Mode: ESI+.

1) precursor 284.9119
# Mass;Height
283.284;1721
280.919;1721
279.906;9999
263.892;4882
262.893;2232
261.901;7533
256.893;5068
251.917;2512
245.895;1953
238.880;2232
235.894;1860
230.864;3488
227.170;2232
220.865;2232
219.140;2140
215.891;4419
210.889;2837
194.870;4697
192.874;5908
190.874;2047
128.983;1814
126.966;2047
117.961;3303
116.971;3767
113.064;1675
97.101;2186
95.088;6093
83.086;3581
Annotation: Likely inorganic or metal-containing ion. tR 519 s.

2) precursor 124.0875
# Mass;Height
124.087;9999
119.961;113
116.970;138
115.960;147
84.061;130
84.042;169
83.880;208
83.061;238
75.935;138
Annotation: Tentative composition C6H10N3+. tR 520 s.

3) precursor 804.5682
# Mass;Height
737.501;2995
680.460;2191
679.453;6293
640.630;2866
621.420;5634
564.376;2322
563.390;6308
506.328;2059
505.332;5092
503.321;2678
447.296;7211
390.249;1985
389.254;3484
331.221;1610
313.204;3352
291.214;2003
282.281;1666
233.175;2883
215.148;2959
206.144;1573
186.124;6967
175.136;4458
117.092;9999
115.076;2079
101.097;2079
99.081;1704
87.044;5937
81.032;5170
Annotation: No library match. Formula: undetermined. Low-mass fragments fit 117.092 C6H13O2+, 101.097 C6H13O+, 99.081 C6H11O+. tR 520 s.

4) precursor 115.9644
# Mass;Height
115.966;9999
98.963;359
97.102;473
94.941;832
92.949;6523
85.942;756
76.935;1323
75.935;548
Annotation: Likely inorganic or metal-containing ion. tR 521 s.

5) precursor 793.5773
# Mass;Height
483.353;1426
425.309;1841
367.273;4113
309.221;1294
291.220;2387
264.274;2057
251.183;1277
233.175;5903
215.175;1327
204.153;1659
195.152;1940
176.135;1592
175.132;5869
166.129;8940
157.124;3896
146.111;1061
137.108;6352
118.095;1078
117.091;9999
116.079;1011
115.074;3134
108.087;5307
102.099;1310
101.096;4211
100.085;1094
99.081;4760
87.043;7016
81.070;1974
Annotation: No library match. Formula: undetermined. Low-mass fragments fit 157.124 C9H17O2+, 137.108 C8H13N2+, 99.081 C6H11O+, 81.070 C6H9+. tR 521 s.

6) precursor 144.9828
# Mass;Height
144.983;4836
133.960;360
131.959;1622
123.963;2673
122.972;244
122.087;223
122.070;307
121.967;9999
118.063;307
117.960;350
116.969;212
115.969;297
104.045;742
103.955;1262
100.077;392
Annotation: Likely inorganic or metal-containing ion. tR 524 s.

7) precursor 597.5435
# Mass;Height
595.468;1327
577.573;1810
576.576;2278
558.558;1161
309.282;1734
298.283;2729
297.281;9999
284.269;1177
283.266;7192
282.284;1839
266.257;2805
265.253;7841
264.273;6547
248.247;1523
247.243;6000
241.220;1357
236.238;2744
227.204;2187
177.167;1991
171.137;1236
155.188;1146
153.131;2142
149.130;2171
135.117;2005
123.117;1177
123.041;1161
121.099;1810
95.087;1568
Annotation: Tentative composition C37H73O5+. Much of the strong signal is not assigned to this ion. tR 527 s.

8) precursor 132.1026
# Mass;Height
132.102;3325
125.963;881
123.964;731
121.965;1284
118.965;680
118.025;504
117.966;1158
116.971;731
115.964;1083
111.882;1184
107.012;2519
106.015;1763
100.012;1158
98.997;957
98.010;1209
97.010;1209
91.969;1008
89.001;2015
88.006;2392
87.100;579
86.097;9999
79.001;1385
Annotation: C6H14NO2+; most likely C6H13NO2 as [M+H]+. No structure assigned. Much of the strong signal is not assigned to this ion. tR 527 s.

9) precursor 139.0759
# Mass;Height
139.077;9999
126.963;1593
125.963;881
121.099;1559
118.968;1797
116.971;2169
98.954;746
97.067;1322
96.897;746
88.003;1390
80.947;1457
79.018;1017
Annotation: C8H11O2+; most likely C8H10O2 as [M+H]+. No structure assigned. tR 527 s.

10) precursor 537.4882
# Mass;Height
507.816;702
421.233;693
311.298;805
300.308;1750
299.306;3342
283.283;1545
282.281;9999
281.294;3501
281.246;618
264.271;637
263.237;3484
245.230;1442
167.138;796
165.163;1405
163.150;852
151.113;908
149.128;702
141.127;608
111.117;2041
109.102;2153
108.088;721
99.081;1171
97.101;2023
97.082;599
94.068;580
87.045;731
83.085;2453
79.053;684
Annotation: Tentative composition C34H65O4+. This scan alone may not settle the call. Much of the strong signal is not assigned to this ion. tR 529 s.

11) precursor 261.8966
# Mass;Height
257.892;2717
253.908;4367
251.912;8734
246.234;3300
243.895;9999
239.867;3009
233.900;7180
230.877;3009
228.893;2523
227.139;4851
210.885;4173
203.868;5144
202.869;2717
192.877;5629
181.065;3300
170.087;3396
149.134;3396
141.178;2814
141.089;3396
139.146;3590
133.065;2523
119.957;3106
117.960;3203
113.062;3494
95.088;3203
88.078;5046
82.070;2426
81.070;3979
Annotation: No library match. Formula: undetermined. tR 529 s.

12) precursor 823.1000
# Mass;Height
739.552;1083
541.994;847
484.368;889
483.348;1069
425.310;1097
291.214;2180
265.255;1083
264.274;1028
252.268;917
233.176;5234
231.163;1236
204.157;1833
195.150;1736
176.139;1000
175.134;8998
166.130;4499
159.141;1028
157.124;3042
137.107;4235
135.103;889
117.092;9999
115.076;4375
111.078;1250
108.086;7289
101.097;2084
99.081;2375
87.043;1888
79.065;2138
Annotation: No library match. Formula: undetermined. Low-mass fragments fit 157.124 C9H17O2+, 135.103 C6H15O3+, 117.092 C6H13O2+. tR 533 s.

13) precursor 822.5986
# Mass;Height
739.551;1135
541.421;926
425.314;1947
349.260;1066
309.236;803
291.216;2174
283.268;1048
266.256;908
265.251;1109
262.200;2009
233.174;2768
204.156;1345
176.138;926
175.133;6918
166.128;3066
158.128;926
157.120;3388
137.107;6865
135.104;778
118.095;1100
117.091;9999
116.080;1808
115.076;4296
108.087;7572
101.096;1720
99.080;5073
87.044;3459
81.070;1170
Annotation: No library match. Formula: undetermined. Low-mass fragments fit 87.044 C4H7O2+, 81.070 C6H9+. tR 534 s.

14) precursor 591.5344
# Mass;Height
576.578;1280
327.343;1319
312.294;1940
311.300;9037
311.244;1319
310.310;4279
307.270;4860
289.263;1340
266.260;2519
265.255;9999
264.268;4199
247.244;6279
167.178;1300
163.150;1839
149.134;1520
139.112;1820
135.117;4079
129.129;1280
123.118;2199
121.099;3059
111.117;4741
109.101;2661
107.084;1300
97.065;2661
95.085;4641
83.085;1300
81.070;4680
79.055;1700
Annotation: Tentative composition C38H71O4+. This scan alone may not settle the call. tR 535 s.

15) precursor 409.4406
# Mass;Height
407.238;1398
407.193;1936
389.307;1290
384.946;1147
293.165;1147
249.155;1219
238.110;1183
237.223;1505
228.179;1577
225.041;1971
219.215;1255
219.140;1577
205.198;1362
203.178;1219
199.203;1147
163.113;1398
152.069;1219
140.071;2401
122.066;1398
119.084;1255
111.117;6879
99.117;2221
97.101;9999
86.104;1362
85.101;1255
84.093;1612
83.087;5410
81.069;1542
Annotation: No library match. Formula: undetermined. Low-mass fragments fit 163.113 C11H15O+, 99.117 C7H15+, 97.101 C7H13+, 85.101 C6H13+, 83.087 C6H11+. tR 537 s.

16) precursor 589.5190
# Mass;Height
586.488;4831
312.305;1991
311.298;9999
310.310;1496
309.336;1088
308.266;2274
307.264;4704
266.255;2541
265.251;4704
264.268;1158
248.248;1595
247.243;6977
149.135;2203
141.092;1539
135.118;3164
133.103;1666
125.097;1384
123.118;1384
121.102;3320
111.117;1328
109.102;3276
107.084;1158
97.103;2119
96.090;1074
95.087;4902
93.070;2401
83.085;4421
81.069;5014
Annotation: C36H70NaO4+; most likely C36H70O4 as [M+Na]+. No structure assigned. tR 539 s.
Peaks: 311.298 C20H39O2+; 307.264 C20H35O2+; 265.251 C16H34NaO+; 247.243 C18H31+; 141.092 C8H13O2+; 135.118 C10H15+; 133.103 C10H13+; 125.097 C8H13O+; 123.118 C9H15+; 121.102 C9H13+; 111.117 C8H15+; 109.102 C8H13+; 95.087 C7H11+; 93.070 C7H9+; 83.085 C6H11+

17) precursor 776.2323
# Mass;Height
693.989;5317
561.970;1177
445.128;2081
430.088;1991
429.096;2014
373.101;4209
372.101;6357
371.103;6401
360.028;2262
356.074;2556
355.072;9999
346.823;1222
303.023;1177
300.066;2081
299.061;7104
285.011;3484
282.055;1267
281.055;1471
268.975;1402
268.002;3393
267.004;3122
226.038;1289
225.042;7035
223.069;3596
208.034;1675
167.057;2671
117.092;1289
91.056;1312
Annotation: Likely siloxane background ion. tR 540 s.

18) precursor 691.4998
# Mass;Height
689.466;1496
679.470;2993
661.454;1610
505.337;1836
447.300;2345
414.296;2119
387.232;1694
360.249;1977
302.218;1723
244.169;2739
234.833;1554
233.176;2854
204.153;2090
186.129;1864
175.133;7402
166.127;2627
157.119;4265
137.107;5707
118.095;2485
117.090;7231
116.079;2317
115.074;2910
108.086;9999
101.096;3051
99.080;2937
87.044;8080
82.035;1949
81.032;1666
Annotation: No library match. Formula: undetermined. Low-mass fragments fit 87.044 C4H7O2+. tR 540 s.

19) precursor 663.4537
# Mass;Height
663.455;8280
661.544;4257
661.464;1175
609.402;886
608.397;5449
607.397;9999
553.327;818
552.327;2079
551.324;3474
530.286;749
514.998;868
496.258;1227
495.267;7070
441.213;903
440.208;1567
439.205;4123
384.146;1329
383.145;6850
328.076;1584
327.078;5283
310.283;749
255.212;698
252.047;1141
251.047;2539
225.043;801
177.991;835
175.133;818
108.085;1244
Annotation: [M+H]+ of C42H63O4P; a weak lead is Tris(2,4-di-tert-butylphenyl)phosphate, CC(C)(C)c1ccc(OP(=O)(Oc2ccc(C(C)(C)C)cc2C(C)(C)C)Oc2ccc(C(C)(C)C)cc2C(C)(C)C)c(C(C)(C)C)c1 or something close to it. tR 542 s.

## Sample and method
Species: Homo sapiens
Acquired on: maXis
Sample: clinical group: rotavirus vaccine non-responder; extract: 90% ethanol; treatment: antibiotic use: Never; cesarean delivery: No; material: stool
Project: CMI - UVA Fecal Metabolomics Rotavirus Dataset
Tags: CMI, GNPS, Fecal, Metabolomics
